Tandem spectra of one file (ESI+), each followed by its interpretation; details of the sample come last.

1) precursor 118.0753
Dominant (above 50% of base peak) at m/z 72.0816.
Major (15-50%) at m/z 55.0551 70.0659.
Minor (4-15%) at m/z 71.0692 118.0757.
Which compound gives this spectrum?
Low-mass fragments fit 72.0816 C4H10N+, 70.0659 C4H8N+, 55.0551 C4H7+. Commonly read as 70.0659 (proline immonium), though other structures fit. Formula: undetermined. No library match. The spectrum may be mixed. RT 9.4 min.

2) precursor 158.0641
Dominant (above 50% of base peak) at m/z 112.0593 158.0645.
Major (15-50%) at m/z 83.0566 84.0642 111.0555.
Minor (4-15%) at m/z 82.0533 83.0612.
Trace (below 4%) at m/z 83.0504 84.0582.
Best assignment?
Ion formula C6H9N2O3+; adduct and structure open. What was isolated is the M+1 isotope of that ion. RT 8.4 min.

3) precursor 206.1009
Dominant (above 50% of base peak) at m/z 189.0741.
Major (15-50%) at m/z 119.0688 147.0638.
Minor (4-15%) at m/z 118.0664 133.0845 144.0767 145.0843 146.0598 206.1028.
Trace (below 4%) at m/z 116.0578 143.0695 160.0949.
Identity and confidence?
Likely magnesium adduct ion: MgC8H17NO2Na+. RT 8.3 min.

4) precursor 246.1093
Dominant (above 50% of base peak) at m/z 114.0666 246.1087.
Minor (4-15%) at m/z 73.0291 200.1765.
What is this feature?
Losses from the precursor: C5H8O4 to 114.0666. Low-mass fragments fit 73.0291 C3H5O2+. Ranked ion formulas (unconfirmed): C9H16N3O5+ (score 0.40, explains 76%). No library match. RT 9.5 min.

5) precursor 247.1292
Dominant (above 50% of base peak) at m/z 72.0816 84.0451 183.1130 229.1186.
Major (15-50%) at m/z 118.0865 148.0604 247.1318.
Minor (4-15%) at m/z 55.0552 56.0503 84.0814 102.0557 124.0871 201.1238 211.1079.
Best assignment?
Tentatively H-glu-val-oh, CC(C)C(NC(=O)C(N)CCC(=O)O)C(=O)O or a related isomer (C10H18N2O5, [M+H]+). Likely class: Carboxylic acids and derivatives. RT 10.3 min.
Structure candidates for C10H18N2O5 [M+H]+, most likely first: H-glu-val-oh, CC(C)C(NC(=O)C(N)CCC(=O)O)C(=O)O (0.65) | gamma-glutamylvaline, CC(C)C(NC(=O)CCC(N)C(=O)O)C(=O)O (0.04) | not listed (0.31)
Assigned peaks: 55.0552 C4H7+ | 56.0503 C3H6N+ | 72.0816 C4H10N+ | 84.0451 C4H6NO+ | 84.0814 C5H10N+ | 102.0557 C4H8NO2+ | 118.0865 C5H12NO2+ | 148.0604 C5H10NO4+ (loss of C5H9NO) | 183.1130 C9H15N2O2+ (loss of CH2O2 + H2O) | 201.1238 C9H17N2O3+ (loss of CH2O2) | 211.1079 C10H15N2O3+ (loss of 2 H2O) | 229.1186 C10H17N2O4+ (loss of H2O) | 247.1318 C10H19N2O5+ precursor

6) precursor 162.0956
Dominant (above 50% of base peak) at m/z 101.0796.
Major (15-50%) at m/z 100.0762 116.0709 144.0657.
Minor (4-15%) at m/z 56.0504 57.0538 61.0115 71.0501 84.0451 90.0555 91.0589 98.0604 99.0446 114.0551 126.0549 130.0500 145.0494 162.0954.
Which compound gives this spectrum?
Ion formula C6H13N2O3+; adduct and structure open. What was isolated is the M+1 isotope of that ion. RT 8.3 min.

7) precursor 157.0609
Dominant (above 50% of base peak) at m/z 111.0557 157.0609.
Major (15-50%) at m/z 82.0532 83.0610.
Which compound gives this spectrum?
Likely O=C(O)C(O)Cc1c[nH]cn1 (C6H8N2O3, [M+H]+). RT 8.4 min.
Structure candidates for C6H8N2O3 [M+H]+, most likely first: O=C(O)C(O)Cc1c[nH]cn1 (0.81) | not listed (0.19)
Assigned peaks: 83.0610 C4H7N2+ from *Cc1c[nH]cn1 | 111.0557 C5H7N2O+ (loss of CH2O2) | 157.0609 C6H9N2O3+ precursor

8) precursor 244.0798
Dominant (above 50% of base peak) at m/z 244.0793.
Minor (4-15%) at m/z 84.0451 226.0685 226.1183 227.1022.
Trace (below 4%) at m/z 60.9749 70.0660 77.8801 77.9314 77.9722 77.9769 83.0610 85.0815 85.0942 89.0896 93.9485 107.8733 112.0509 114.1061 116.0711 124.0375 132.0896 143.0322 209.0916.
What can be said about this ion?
Tentative composition C8H15NNaO6+. RT 9.0 min.
Assigned peaks: 70.0660 C4H8N+ | 84.0451 C4H6NO+ | 116.0711 C5H10NO2+ | 124.0375 C4H7NNaO2+ | 143.0322 C4H8NaO4+ | 226.0685 C8H13NNaO5+ (loss of H2O) | 244.0793 C8H15NNaO6+ precursor

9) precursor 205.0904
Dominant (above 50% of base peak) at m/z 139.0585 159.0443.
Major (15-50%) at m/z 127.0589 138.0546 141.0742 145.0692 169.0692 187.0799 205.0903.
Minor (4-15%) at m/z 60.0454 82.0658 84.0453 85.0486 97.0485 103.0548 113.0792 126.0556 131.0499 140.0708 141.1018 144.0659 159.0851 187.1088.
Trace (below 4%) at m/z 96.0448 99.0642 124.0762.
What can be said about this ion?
Ion formula C8H14NO5+; adduct and structure open. What was isolated is the M+1 isotope of that ion. RT 9.8 min.

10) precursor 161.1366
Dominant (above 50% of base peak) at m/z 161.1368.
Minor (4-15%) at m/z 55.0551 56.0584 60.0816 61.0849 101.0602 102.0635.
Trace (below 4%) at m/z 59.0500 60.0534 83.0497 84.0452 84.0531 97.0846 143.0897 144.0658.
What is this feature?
Ion formula C8H18NO2+; adduct and structure open. What was isolated is the M+1 isotope of that ion. RT 9.9 min.

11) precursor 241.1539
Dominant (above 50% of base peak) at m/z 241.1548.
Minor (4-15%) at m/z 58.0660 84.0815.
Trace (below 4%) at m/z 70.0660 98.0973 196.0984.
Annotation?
Ion formula C12H21N2O3+; adduct and structure open. RT 9.4 min.
Structure candidates, most likely first: N,N-dimethyl-prolyl-proline, C[N+]1(C)CCCC1C(=O)N1CCCC1C(=O)O as [M]+ (0.30) | CN(C)CC1(C(=O)N2CCCC2C(=O)O)CC1 as [M+H]+ (in silico) (0.03) | CN(C)CCC=CC(=O)N1CCCC1C(=O)O as [M+H]+ (in silico) (0.03) | not listed (0.64)
Assigned peaks: 58.0660 C3H8N+ | 70.0660 C4H8N+ | 84.0815 C5H10N+ | 98.0973 C6H12N+ | 241.1548 C12H21N2O3+ precursor

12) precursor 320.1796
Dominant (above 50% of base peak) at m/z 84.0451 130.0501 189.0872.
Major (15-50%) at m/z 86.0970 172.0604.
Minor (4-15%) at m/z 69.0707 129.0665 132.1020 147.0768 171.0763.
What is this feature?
Low-mass fragments fit 171.0763 C7H11N2O3+, 86.0970 C5H12N+, 84.0451 C4H6NO+, 69.0707 C5H9+. Commonly read as 86.0970 (leucine or isoleucine immonium), 84.0451 (glutamate or glutamine fragment), though other structures fit. Formula: undetermined. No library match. RT 8.1 min.

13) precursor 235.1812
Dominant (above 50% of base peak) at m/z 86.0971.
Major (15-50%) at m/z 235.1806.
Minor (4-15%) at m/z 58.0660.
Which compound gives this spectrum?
C14H23N2O+; most likely C14H22N2O as [M+H]+. No structure assigned. RT 10.2 min.
Assigned peaks: 58.0660 C3H8N+ | 86.0971 C5H12N+ | 235.1806 C14H23N2O+ precursor

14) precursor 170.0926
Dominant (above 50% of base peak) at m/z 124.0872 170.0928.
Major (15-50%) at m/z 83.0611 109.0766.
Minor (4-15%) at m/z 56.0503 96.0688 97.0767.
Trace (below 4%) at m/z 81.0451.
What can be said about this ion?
Likely 1-Methyl-L-histidine, Cn1cnc(CC(N)C(=O)O)c1 (C7H11N3O2, [M+H]+). RT 9.0 min.
Structure candidates for C7H11N3O2 [M+H]+, most likely first: 1-Methyl-L-histidine, Cn1cnc(CC(N)C(=O)O)c1 (0.88) | not listed (0.12)
Assigned peaks: 56.0503 C3H6N+ | 83.0611 C4H7N2+ from *c1cn(C)cn1 | 97.0767 C5H9N2+ from *Cc1cn(C)cn1 | 109.0766 C6H9N2+ (loss of CH3NO2) | 124.0872 C6H10N3+ (loss of CH2O2) | 170.0928 C7H12N3O2+ precursor

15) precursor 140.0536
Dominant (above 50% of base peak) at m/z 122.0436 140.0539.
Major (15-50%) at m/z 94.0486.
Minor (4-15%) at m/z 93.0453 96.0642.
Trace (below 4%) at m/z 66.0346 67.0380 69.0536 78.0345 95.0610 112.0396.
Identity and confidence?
Ion formula C6H7N2O2+; adduct and structure open. What was isolated is the M+1 isotope of that ion. RT 8.2 min.

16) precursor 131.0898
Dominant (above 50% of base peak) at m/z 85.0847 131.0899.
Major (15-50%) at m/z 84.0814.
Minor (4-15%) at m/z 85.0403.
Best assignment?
Ion formula C6H12NO2+; adduct and structure open. What was isolated is the M+1 isotope of that ion. RT 8.9 min.

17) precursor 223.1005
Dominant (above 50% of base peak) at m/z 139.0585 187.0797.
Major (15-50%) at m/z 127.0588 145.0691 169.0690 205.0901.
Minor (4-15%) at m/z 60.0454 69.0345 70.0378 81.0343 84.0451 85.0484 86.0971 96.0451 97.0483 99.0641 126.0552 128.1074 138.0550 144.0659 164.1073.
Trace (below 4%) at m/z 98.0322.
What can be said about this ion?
Ion formula C8H16NO6+; adduct and structure open. What was isolated is the M+1 isotope of that ion. RT 8.5 min.

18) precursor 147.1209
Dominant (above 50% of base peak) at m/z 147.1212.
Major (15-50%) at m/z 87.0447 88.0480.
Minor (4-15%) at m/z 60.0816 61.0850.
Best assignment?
Ion formula C7H16NO2+; adduct and structure open. What was isolated is the M+1 isotope of that ion. RT 9.8 min.

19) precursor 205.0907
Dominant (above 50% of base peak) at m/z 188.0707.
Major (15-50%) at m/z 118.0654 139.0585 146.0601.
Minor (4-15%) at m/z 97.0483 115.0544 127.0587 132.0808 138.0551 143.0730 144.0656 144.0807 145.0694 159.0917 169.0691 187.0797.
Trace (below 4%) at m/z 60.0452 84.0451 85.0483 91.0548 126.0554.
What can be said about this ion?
Tentative composition C8H14NO5+. What was isolated is the M+1 isotope of that ion. The spectrum may be mixed. RT 8.5 min.

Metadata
Organism: Homo sapiens
Mass spectrometer: Thermo Q Exactive HF hybrid Orbitrap
Time: infancy
Clinical group: not peanut allergic (tolerant)
Material: feces
Sample: allergic infant: Tolerant infant; chromatography: HILIC; SeQuant ZIC-pHILIC (150 x 2.1 mm,5um)
Study: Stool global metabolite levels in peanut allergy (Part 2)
